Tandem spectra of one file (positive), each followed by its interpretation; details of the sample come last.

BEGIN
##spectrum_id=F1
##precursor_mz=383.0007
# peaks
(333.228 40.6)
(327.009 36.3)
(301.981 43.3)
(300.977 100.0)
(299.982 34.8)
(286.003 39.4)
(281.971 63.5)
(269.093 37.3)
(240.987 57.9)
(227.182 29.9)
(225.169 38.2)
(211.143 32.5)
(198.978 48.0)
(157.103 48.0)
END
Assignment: Low-mass fragments fit 157.103 C12H13+. Formula: undetermined. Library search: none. Eluted at 1.4 min.

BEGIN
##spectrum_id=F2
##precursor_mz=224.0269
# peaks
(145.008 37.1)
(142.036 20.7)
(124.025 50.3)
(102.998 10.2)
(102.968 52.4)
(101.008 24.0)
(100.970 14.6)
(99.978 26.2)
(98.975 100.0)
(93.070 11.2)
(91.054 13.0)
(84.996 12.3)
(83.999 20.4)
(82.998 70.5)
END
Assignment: Formula: undetermined. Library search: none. Eluted at 1.4 min.

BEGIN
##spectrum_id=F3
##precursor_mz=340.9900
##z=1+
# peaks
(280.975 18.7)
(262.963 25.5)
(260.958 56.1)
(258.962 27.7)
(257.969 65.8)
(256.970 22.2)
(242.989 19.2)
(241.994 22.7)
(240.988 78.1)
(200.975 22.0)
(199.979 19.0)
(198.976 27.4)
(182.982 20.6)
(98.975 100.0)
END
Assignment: Formula: undetermined. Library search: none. Eluted at 1.4 min.
